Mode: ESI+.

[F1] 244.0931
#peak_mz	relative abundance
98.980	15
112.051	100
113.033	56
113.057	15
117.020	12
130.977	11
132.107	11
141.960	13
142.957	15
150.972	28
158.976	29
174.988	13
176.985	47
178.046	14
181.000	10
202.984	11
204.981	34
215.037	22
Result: Tentative composition C9H14N3O5+. Some main peaks are unassigned, so the spectrum may be mixed. Elutes at 0.4 min.

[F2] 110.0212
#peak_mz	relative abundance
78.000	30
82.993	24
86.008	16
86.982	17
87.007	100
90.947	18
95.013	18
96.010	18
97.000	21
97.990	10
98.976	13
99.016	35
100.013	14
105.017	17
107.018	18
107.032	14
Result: Formula: undetermined. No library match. Elutes at 3.4 min.

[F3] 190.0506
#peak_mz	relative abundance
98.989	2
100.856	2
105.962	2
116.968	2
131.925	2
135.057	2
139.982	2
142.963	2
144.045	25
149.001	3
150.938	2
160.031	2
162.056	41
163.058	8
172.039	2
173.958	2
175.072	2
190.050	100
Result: Ion formula C10H8NO3+; adduct and structure open. This scan alone may not settle the call. Elutes at 3.5 min.

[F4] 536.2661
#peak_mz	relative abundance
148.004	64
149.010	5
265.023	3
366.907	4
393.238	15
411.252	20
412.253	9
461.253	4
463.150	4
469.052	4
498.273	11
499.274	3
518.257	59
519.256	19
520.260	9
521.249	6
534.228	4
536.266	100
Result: Tentatively CC(CCC(=O)NCCS(=O)(=O)O)C1CCC2C3C(O)CC4CC(O)CCC4(C)C3CC(=O)C12C or a related isomer (C26H43NO7S, [M+Na]+). Likely class: Steroids and steroid derivatives. Confidence 0.59. Elutes at 5.6 min.
Peak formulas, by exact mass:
- 148.004 C2H7NNaO3S+
- 536.266 precursor

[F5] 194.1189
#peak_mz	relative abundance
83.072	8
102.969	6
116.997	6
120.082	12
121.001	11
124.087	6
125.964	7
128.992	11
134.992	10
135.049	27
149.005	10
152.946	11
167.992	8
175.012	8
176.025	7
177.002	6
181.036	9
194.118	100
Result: Tentative composition C11H16NO2+. This scan alone may not settle the call. Elutes at 6.8 min.

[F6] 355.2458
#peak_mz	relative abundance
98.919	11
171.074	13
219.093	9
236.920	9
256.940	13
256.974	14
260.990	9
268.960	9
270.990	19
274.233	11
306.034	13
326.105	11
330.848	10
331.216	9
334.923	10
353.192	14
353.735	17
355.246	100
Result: Tentative composition C18H36NaO5+. Another ion of the same compound would help confirm this. Some main peaks are unassigned, so the spectrum may be mixed. Elutes at 7.0 min.

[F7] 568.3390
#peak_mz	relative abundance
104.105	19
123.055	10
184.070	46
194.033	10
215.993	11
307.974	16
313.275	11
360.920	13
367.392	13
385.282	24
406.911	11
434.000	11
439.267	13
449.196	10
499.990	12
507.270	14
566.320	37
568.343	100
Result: Formula: undetermined. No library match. Elutes at 8.3 min.

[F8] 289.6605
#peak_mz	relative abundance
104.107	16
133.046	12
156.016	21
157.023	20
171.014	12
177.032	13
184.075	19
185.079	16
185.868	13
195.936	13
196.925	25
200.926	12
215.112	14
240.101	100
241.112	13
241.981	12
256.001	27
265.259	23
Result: Formula: undetermined. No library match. Elutes at 8.7 min.

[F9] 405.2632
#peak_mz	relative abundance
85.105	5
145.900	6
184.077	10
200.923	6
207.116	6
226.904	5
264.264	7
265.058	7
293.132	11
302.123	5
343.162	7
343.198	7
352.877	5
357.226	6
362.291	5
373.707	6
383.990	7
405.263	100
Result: Tentative composition C24H37O5+. Elutes at 8.7 min.

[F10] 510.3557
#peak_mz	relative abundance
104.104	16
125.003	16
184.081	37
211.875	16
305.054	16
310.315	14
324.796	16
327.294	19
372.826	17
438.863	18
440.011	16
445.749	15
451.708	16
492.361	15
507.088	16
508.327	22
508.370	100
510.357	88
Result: Tentative composition C25H53NO7P+. Some main peaks are unassigned, so the spectrum may be mixed. Elutes at 8.9 min.

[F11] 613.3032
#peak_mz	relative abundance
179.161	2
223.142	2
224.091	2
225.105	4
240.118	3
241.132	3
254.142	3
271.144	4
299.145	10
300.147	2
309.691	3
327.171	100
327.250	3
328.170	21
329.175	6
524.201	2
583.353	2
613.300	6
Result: Tentative composition C35H41N4O6+. Likely class: Tetrapyrroles and derivatives. Confidence 0.83. Elutes at 9.4 min.
Peak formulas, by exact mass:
- 271.144 C16H19N2O2+
- 299.145 C13H21N3O5+•
- 328.170 C23H22NO+
- 613.300 precursor

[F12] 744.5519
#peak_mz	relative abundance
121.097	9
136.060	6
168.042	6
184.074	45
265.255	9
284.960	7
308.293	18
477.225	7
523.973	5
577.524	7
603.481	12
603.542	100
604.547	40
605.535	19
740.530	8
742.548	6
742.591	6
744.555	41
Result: Tentative composition C41H79NO8P+. Elutes at 9.4 min.
Peak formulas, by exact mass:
- 136.060 C4H10NO4+
- 168.042 C4H11NO4P+
- 308.293 C20H38NO+
- 603.542 C36H76O4P+

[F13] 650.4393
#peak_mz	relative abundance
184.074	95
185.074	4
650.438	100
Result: Probably PC 25:1;O, C33H64NO9P, as [M+H]+. Confidence 0.74. Elutes at 9.8 min.
Peak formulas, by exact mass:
- 184.074 C12H10NO+
- 650.438 precursor

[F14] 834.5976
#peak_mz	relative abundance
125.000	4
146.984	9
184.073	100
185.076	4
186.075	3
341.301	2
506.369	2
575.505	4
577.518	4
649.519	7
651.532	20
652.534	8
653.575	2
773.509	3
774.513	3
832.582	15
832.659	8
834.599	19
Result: Likely formula C48H84NO8P ([M+H]+, ion C48H85NO8P+). Likely class: Glycerophospholipids. Confidence 0.97. Elutes at 11.5 min.
Peak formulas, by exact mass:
- 146.984 C4H4O4P+
- 184.073 C5H15NO4P+
- 834.599 precursor

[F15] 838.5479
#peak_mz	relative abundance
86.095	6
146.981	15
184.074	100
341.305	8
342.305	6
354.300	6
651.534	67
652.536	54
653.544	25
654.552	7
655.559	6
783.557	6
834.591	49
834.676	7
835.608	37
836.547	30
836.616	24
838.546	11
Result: Tentatively the lipid PS 40:6 (C46H78NO10P, [M+H]+). What was isolated is the M+2 isotope of that ion. Confidence 0.64. Elutes at 11.8 min.

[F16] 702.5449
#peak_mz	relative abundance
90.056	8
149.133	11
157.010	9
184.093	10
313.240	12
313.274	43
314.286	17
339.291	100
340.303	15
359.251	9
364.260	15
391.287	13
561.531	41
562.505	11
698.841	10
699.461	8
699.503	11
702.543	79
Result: Ion formula C39H77NO7P+; adduct and structure open. Likely class: Glycerophospholipids. This scan alone may not settle the call. Confidence 0.93. Elutes at 11.9 min.
Peak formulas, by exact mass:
- 149.133 C11H17+
- 313.240 C21H31NO+•
- 313.274 C19H37O3+
- 339.291 C24H37N+•
- 702.543 precursor

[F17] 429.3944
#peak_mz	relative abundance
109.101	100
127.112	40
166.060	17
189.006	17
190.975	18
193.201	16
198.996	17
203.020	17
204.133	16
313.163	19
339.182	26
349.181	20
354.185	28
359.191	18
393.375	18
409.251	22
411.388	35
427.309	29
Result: Tentative composition C26H53O4+. Some main peaks are unassigned, so the spectrum may be mixed. Elutes at 12.0 min.

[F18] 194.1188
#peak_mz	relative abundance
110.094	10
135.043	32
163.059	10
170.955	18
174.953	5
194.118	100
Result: Tentative composition C11H16NO2+. This scan alone may not settle the call. Elutes at 12.1 min.

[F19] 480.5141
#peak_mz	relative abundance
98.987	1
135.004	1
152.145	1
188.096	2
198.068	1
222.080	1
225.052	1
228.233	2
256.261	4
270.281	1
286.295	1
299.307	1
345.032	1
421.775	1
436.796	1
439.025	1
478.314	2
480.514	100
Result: Tentative composition C32H66NO+. Elutes at 12.7 min.

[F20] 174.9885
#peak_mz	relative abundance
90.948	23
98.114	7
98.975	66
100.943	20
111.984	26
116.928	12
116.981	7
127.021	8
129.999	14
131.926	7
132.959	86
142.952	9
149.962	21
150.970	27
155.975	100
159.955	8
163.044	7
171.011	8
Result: Tentative composition C5H4NO4S+. What was isolated is the M+1 isotope of that ion. Confidence 0.64. Elutes at 15.0 min.

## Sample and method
Mass spectrometer: maXis
Run type: pooled QC
Dataset: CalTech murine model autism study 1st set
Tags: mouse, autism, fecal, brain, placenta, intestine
